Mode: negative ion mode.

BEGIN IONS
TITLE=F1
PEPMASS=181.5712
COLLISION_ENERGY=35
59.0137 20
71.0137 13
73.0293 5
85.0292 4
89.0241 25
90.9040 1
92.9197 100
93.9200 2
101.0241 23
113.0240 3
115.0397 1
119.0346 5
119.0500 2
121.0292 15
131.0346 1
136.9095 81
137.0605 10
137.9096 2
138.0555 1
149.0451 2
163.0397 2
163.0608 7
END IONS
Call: Formula: undetermined. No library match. RT 2 s.

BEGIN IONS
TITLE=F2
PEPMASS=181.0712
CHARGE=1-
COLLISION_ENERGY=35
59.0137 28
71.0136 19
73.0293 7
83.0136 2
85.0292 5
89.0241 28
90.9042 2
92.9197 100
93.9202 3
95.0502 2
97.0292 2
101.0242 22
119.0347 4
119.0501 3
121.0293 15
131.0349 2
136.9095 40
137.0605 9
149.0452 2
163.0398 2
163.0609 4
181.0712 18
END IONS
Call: The ion is C6H13O6-. Much of the strong signal is not assigned to this ion. The spectrum may be mixed. RT 3 s.

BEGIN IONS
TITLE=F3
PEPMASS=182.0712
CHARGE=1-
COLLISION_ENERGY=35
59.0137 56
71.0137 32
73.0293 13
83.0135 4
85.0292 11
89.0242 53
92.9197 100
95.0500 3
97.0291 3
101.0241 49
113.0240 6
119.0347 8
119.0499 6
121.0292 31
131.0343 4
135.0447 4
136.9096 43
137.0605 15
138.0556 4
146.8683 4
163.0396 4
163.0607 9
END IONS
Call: Small ions: 137.0605 C8H9O2-, 113.0240 C5H5O3-, 73.0293 C3H5O2-, 59.0137 C2H3O2-. Formula: undetermined. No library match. RT 8 s.

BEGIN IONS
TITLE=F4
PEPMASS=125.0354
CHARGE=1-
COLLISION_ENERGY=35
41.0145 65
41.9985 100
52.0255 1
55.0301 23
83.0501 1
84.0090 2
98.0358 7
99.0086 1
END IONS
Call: Likely formula C5H6N2O2 ([M-H]-, ion C5H5N2O2-). The spectrum may be mixed. RT 30 s.
Annotated peaks: 41.9985 CNO-; 55.0301 C2H3N2-

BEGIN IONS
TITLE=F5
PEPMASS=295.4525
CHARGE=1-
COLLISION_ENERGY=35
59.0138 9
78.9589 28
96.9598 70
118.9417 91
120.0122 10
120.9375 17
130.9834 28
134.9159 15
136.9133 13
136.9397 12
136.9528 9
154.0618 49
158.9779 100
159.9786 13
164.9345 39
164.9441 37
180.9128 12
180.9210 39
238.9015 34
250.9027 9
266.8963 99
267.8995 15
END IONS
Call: Small ions: 59.0138 C2H3O2-. Formula: undetermined. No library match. RT 42 s.

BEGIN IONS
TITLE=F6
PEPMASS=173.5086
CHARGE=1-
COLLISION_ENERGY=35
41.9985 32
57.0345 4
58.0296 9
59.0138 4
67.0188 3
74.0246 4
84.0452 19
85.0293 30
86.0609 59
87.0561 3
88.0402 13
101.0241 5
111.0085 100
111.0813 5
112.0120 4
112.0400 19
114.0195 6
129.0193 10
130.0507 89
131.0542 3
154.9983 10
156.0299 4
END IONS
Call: Formula: undetermined. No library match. RT 61 s.

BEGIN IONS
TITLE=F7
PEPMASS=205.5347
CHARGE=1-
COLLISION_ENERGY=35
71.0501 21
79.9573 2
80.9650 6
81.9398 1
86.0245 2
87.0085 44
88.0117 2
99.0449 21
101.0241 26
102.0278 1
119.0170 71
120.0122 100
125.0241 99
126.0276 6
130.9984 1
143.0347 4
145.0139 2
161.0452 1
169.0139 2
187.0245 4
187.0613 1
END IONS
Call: Formula: undetermined. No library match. RT 77 s.

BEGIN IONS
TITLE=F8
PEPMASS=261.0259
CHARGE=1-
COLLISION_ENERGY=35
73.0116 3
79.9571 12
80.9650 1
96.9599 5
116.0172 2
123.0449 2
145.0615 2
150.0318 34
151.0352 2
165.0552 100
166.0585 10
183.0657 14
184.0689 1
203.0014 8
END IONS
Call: The ion is C9H10NO6S-. The selected precursor is its M+1 isotope peak. RT 101 s.

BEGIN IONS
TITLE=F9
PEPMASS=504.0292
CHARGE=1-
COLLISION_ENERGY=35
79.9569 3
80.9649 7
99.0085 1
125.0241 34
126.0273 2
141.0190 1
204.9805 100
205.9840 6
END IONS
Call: Reads as inorganic or metal-containing ion. RT 116 s.

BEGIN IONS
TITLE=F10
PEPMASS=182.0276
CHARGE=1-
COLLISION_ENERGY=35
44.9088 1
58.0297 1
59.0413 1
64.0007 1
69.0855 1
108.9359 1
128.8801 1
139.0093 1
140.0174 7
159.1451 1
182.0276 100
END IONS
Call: Likely formula C8H9NO2S ([M-H]-, ion C8H8NO2S-). A better scan would help confirm this. RT 196 s.
Annotated peaks: 58.0297 C2H4NO-; 139.0093 C6H5NOS-•; 140.0174 C6H6NOS-; 182.0276 C8H8NO2S- (precursor)

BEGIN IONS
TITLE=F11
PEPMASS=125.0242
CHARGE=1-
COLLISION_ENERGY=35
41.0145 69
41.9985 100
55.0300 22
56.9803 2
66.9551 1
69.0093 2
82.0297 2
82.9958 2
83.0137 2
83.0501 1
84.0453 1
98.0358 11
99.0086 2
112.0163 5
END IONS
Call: The ion is C6H5O3-. May be an in-source fragment. Much of the strong signal is not assigned to this ion. RT 208 s.

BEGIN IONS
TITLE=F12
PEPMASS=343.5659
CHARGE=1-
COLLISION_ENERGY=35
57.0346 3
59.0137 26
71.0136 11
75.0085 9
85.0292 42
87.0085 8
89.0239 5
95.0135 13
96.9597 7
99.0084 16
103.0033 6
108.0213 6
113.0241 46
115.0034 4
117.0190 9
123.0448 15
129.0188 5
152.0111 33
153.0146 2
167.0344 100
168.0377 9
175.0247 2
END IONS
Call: Small ions: 123.0448 C7H7O2-, 117.0190 C4H5O4-, 113.0241 C5H5O3-, 103.0033 C3H3O4-, 99.0084 C4H3O3-, 95.0135 C5H3O2-, 87.0085 C3H3O3-, 85.0292 C4H5O2-, 75.0085 C2H3O3-, 71.0136 C3H3O2-, 59.0137 C2H3O2-. Formula: undetermined. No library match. RT 208 s.

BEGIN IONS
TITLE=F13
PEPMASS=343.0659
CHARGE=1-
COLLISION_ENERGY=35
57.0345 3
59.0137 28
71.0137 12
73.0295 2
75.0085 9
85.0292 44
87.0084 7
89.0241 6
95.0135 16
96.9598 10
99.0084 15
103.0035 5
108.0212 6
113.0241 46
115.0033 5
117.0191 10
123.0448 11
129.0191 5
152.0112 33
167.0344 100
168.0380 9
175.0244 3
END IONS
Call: [M-H]- of C14H16O10; a weak lead is Vanillic acid glucuronide, COc1cc(C(=O)OC2OC(C(=O)O)C(O)C(O)C2O)ccc1O or something close to it. RT 209 s.
Annotated peaks: 59.0137 C2H3O2-; 71.0137 C3H3O2-; 75.0085 C2H3O3-; 85.0292 C4H5O2-; 87.0084 C3H3O3-; 89.0241 C3H5O3-; 95.0135 C5H3O2-; 99.0084 C4H3O3-; 103.0035 C3H3O4-; 113.0241 C5H5O3-; 115.0033 C4H3O4-; 117.0191 C4H5O4-; 123.0448 C7H7O2-; 129.0191 C5H5O4-; 152.0112 C7H4O4-•; 167.0344 C8H7O4-

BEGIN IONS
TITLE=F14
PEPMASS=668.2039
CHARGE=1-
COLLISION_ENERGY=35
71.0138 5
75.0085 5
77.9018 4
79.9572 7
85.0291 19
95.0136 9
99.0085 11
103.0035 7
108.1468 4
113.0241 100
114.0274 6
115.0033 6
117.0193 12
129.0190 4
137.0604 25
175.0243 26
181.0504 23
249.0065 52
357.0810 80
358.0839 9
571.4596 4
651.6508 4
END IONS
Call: Small ions: 137.0604 C8H9O2-, 117.0193 C4H5O4-, 115.0033 C4H3O4-, 113.0241 C5H5O3-, 103.0035 C3H3O4-, 99.0085 C4H3O3-, 95.0136 C5H3O2-, 85.0291 C4H5O2-. Candidate ion formulas, none certain: C23H42NO19S-, score 0.46. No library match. RT 249 s.

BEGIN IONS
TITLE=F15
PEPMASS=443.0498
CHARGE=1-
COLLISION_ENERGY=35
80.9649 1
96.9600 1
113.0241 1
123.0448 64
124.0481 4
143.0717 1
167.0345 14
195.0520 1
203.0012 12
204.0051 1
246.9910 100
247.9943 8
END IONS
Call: Candidate ion formulas, none certain: C15H15N4O10S-, score 0.78. If right, neutral C15H16N4O10S, [M-H]-. If C15H15N4O10S-: assigned ions: 246.9910 C8H7O7S-, 203.0012 C7H7O5S-, 167.0345 C8H7O4-, 123.0448 C7H7O2-. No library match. RT 262 s.

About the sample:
Mass spectrometer: Thermo Orbitrap Exploris 480
Run type: pooled QC
Sample: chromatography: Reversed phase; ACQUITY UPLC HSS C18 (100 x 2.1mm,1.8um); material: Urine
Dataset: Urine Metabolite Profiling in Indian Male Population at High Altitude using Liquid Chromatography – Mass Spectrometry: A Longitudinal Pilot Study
